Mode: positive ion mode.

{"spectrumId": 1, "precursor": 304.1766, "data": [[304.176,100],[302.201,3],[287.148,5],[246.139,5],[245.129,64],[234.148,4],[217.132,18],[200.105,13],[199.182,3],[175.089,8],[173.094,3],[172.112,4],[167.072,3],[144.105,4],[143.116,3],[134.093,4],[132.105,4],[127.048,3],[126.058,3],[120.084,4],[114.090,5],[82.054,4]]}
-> The ion is C14H26NO6+. This scan alone may not settle the call. Retention time: 2.2 min.

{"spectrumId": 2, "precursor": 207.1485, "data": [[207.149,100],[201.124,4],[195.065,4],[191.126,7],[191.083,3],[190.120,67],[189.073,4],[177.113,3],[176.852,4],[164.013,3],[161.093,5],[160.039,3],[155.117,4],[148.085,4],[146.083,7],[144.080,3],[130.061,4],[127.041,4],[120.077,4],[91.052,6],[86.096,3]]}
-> Mass differences fit NH3 to 190.120. Ion formula probably C12H19N2O+. This scan alone may not settle the call. Estimated probability 0.72. Retention time: 2.2 min.

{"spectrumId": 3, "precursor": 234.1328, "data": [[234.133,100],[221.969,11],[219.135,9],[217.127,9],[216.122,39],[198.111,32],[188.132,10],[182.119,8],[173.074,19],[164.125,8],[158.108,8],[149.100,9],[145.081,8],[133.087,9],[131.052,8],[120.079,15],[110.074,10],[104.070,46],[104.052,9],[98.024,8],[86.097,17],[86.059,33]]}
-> Mass differences fit H2O to 216.122, 2 H2O to 198.111. C10H20NO5+; most likely C10H19NO5 as [M+H]+. No structure assigned. Estimated probability 0.84. Retention time: 2.2 min.
Chance of each structure for C10H19NO5 [M+H]+: Hopantenic acid, CC(C)(CO)C(O)C(=O)NCCCC(=O)O, p=0.27; CC(C)(NC(=O)C(O)C(C)(C)CO)C(=O)O, p=0.04; something else, p=0.69

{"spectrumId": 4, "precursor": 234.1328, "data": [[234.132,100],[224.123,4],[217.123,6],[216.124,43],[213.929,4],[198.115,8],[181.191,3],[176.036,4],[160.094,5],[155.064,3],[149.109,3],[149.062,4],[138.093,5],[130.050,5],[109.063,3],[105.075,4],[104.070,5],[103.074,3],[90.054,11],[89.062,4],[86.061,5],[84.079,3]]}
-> Ion formula probably C10H20NO5+. Estimated probability 0.84. Retention time: 2.2 min.

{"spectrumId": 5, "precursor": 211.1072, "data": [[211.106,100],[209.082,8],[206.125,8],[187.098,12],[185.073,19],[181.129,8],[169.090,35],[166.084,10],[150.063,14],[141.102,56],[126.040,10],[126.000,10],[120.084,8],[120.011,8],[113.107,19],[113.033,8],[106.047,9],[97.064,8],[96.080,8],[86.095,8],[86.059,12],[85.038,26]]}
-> Mass differences fit CH3NO to 166.084. Ion formula probably C10H15N2O3+. Estimated probability 0.53. Retention time: 2.2 min.

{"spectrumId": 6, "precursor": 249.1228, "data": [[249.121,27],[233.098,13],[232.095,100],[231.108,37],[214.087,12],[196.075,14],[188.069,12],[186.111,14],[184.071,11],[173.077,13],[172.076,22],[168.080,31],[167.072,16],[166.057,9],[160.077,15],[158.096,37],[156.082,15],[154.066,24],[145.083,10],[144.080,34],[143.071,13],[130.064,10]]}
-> Mass differences fit NH3 to 232.095. C13H17N2O3+; most likely C13H16N2O3 as [M+H]+. No structure assigned. Estimated probability 0.75. Retention time: 2.2 min.
Chance of each structure for C13H16N2O3 [M+H]+: 2-amino-3-[2-(2-hydroxyethyl)-1H-indol-3-yl]propanoic acid, NC(Cc1c(CCO)[nH]c2ccccc12)C(=O)O, p=0.19; NC(CC12OCCC1Nc1ccccc12)C(=O)O, p=0.03; NC(CC12CCOC1Nc1ccccc12)C(=O)O, p=0.03; something else, p=0.75

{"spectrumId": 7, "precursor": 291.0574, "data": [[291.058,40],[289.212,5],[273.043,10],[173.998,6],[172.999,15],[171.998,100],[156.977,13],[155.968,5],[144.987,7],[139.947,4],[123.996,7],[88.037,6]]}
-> Low-mass fragments fit 88.037 C3H6NO2+. Candidate ion formulas, none certain: C9H15N4O3S2+ (86% of fragment height). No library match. Retention time: 2.3 min.

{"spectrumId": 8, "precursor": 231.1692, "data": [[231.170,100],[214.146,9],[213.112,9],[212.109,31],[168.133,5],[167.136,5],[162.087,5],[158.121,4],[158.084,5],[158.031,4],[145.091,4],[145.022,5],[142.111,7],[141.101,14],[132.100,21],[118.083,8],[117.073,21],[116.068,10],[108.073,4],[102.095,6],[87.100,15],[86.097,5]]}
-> The ion is C11H23N2O3+. This scan alone may not settle the call. Retention time: 2.3 min.

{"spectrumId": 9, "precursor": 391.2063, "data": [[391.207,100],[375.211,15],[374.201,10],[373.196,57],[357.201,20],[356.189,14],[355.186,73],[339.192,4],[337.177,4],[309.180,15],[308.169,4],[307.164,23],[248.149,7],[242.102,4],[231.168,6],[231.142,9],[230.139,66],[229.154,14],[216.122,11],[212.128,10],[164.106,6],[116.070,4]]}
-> Mass differences fit H2O to 373.196, 2 H2O to 355.186, C6H10O5 to 229.154. C17H31N2O8+; most likely C17H30N2O8 as [M+H]+. No structure assigned. Class: Carboxylic acids and derivatives. Estimated probability 0.81. Retention time: 2.3 min.

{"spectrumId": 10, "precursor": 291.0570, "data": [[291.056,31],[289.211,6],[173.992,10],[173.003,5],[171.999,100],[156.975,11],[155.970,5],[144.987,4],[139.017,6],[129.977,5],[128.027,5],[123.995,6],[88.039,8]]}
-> Low-mass fragments fit 88.039 C3H6NO2+. Candidate ion formulas, none certain: C9H15N4O3S2+ (89% of fragment height). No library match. Retention time: 2.3 min.

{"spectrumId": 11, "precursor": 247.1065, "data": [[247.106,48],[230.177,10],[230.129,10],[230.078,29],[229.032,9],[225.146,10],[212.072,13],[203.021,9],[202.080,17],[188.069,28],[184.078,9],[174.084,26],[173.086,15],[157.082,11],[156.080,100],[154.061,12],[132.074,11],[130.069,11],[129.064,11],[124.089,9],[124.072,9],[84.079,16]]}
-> Mass differences fit NH3 to 230.078. C13H15N2O3+; most likely C13H14N2O3 as [M+H]+. No structure assigned. Estimated probability 0.73. Retention time: 2.3 min.

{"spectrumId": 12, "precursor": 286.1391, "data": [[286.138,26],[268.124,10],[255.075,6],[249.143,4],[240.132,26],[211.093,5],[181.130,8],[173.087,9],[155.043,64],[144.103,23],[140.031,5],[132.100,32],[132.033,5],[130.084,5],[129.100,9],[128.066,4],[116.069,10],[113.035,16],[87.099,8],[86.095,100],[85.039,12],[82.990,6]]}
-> Mass differences fit CH2O2 to 240.132. C12H20N3O5+; most likely C12H19N3O5 as [M+H]+. No structure assigned. Class: Carboxylic acids and derivatives. Estimated probability 0.87. Retention time: 2.3 min.
Chance of each structure for C12H19N3O5 [M+H]+: CC(C)CC(NC(=O)CCC1NC(=O)NC1=O)C(=O)O, p=0.25; something else, p=0.75

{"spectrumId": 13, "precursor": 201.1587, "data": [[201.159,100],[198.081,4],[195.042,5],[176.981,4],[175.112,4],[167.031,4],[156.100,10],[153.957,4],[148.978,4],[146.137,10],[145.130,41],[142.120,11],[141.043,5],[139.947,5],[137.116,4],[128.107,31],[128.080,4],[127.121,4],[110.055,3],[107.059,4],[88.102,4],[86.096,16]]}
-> Mass differences fit C2H7N to 156.100. C10H21N2O2+; most likely C10H20N2O2 as [M+H]+. No structure assigned. Retention time: 2.3 min.

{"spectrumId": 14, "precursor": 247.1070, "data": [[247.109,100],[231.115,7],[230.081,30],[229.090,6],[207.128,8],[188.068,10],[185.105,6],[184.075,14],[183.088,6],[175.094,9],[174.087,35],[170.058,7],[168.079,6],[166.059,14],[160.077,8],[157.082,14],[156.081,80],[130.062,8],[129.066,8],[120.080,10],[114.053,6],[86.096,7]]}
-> Mass differences fit NH3 to 230.081. C13H15N2O3+; most likely C13H14N2O3 as [M+H]+. No structure assigned. Estimated probability 0.88. Retention time: 2.3 min.
Chance of each structure for C13H14N2O3 [M+H]+: O=C(O)C1Cc2c([nH]c3ccccc23)C(CO)N1, p=0.43; 2-amino-5-(1H-indol-3-yl)-4-oxopentanoic acid, NC(CC(=O)Cc1c[nH]c2ccccc12)C(=O)O, p=0.04; something else, p=0.53

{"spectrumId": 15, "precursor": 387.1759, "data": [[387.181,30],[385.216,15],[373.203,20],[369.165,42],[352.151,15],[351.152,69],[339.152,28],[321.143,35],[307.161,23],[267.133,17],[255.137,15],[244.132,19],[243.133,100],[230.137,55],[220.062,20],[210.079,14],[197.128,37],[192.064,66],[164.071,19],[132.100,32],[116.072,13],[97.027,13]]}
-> Mass differences fit H2O to 369.165, 2 H2O to 351.152. Low-mass fragments fit 116.072 C5H10NO2+. Candidate ion formulas, none certain: C17H27N2O8+ (81% of fragment height). If right, neutral C17H26N2O8, [M+H]+. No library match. Retention time: 2.3 min.

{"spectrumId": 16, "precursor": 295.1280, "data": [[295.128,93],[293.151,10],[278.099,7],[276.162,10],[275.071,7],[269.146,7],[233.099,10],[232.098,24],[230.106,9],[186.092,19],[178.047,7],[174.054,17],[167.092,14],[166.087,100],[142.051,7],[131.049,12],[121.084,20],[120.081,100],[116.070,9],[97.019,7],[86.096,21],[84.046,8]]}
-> Mass differences fit C5H7NO3 to 166.087. Tentatively Glutamylphenylalanine, NC(CCC(=O)NC(Cc1ccccc1)C(=O)O)C(=O)O (C14H18N2O5, [M+H]+). Class: Carboxylic acids and derivatives. Estimated probability 0.56. Retention time: 2.3 min.
Chance of each structure for C14H18N2O5 [M+H]+: Glutamylphenylalanine, NC(CCC(=O)NC(Cc1ccccc1)C(=O)O)C(=O)O, p=0.56; something else, p=0.44

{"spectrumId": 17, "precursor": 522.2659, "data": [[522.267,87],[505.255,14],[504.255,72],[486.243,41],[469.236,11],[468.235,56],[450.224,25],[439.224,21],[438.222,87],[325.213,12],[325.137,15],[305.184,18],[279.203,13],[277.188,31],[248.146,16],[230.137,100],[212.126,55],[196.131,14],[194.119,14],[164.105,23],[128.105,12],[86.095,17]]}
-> Mass differences fit H2O to 504.255, 2 H2O to 486.243, 3 H2O to 468.235. Ion formula probably C22H40N3O11+. Estimated probability 0.60. Retention time: 2.3 min.

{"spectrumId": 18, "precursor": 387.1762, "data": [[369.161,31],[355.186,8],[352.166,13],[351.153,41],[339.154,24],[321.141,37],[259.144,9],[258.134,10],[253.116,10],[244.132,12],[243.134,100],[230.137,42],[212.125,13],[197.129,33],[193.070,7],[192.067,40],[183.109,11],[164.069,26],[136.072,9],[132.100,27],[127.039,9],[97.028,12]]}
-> Mass differences fit 2 H2O to 351.153, C5H7NO3 to 258.134. Candidate ion formulas, none certain: C17H27N2O8+ (93% of fragment height). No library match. Retention time: 2.3 min.

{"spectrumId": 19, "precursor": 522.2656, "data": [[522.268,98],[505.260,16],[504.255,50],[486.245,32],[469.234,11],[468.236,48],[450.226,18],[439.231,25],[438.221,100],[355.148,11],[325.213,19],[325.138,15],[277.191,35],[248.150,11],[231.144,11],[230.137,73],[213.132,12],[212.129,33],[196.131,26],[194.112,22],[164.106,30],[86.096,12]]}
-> Mass differences fit H2O to 504.255, 2 H2O to 486.245. Ion formula probably C22H40N3O11+. Estimated probability 0.60. Retention time: 2.3 min.

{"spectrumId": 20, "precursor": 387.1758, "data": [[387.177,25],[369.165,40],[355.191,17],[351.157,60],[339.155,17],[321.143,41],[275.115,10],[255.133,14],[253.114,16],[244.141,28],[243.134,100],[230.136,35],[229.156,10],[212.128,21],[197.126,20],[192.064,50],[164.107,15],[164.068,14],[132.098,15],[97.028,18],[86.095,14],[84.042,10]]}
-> Mass differences fit H2O to 369.165, C5H8O4 to 255.133. Low-mass fragments fit 86.095 C5H12N+. No confident formula. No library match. Retention time: 2.3 min.

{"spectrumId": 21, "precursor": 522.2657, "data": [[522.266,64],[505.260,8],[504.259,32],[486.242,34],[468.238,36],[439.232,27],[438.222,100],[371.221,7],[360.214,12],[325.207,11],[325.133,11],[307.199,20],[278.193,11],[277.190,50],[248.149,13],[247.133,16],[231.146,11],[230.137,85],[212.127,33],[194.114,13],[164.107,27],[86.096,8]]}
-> Mass differences fit 2 H2O to 486.242, C6H10O5 to 360.214. Ion formula probably C22H40N3O11+. Estimated probability 0.60. Retention time: 2.4 min.

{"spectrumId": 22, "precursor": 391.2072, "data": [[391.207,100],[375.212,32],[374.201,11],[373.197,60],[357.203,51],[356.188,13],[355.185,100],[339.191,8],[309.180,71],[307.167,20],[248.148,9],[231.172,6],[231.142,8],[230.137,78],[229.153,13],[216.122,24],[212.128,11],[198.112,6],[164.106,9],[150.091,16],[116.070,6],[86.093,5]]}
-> Mass differences fit H2O to 373.197, 2 H2O to 355.185, C6H10O5 to 229.153. C17H31N2O8+; most likely C17H30N2O8 as [M+H]+. No structure assigned. Class: Carboxylic acids and derivatives. Estimated probability 0.81. Retention time: 2.4 min.

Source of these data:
Organism or sample type: Homo sapiens
MS platform: maXis
Study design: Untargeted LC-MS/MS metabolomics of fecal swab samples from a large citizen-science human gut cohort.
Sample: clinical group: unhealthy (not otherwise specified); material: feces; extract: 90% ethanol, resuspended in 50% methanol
Study: AmericanGut3K dataset
